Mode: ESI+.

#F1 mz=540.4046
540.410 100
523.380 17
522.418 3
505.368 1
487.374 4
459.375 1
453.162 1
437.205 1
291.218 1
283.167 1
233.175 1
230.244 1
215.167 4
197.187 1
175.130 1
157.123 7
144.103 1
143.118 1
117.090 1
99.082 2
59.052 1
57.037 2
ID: Mass differences fit NH3 to 523.380. Small ions: 157.123 C9H17O2+, 144.103 C7H14NO2+. tR 0.9 min.

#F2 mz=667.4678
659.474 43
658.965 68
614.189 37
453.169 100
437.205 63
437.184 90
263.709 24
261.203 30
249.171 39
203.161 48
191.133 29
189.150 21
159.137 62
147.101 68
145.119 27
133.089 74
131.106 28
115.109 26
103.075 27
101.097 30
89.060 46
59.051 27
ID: Small ions: 101.097 C6H13O+, 89.060 C4H9O2+. Commonly read as 89.060 (polyethylene glycol unit), though other structures fit. tR 0.9 min.

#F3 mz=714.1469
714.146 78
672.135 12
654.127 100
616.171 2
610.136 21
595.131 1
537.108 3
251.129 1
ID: Mass differences fit C2H2O to 672.135, C2H4O2 to 654.127. Candidate ion formulas, none certain: C22H37NO23P+ (100% of fragment height). tR 0.9 min.

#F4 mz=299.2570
299.259 40 C18H35O3+ precursor
282.182 5
281.246 100 C18H33O2+ loss of H2O
267.189 6
263.238 11 C18H31O+ loss of 2 H2O
245.229 20
243.068 12
235.249 5
221.226 6 C16H29+ loss of C2H6O3
207.174 5
187.002 28
179.141 5
155.146 5
149.137 5
130.938 30
121.105 5
109.102 5 C8H13+
97.101 6 C7H13+
96.951 8
95.087 7
81.070 8 C6H9+
57.072 7
ID: Likely formula C18H34O3 ([M+H]+, ion C18H35O3+). This scan alone may not settle the call. tR 1.0 min.
Structure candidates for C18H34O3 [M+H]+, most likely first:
10-Oxooctadecanoic acid, CCCCCCCCC(=O)CCCCCCCCC(=O)O 10%
12-Oxooctadecanoic acid, CCCCCCC(=O)CCCCCCCCCCC(=O)O 6%
4-Oxooctadecanoic acid, CCCCCCCCCCCCCCC(=O)CCC(=O)O 3%
none of these 81%

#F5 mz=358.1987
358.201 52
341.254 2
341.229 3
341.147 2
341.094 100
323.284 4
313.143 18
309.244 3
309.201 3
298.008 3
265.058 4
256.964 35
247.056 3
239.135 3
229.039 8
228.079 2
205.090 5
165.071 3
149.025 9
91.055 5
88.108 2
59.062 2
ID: Mass differences fit C2H7N to 313.143. Small ions: 91.055 C7H7+. tR 1.0 min.

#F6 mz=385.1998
368.284 4
367.190 4
350.318 4
350.275 9
265.143 11 C15H21O4+
256.264 2
251.127 38 C14H19O4+
235.133 8 C14H19O3+
217.127 2
147.076 3
133.141 1
133.095 2
133.065 100 C9H9O+
130.049 6
119.088 2
107.087 1
105.070 7 C8H9+
83.060 2
59.070 1
59.062 2
ID: Likely formula C23H28O5 ([M+H]+, ion C23H29O5+). tR 1.0 min.

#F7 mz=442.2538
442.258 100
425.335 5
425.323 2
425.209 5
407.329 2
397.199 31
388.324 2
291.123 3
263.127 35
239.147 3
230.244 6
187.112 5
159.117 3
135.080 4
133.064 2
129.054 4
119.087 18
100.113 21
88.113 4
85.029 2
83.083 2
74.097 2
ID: Mass differences fit C2H7N to 397.199. Small ions: 159.117 C12H15+, 100.113 C6H14N+, 88.113 C5H14N+, 74.097 C4H12N+. Candidate ion formulas, none certain: C19H41NO8P+ (71% of fragment height). tR 1.0 min.

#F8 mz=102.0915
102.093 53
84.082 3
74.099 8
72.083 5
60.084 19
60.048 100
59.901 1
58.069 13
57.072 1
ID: Best ion formula, uncertain: C5H12NO+. tR 1.0 min.

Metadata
Organism or sample type: Homo sapiens
Method: positive mode
Material: postmortem serum
Clinical group: control (non-SIDS death)
Data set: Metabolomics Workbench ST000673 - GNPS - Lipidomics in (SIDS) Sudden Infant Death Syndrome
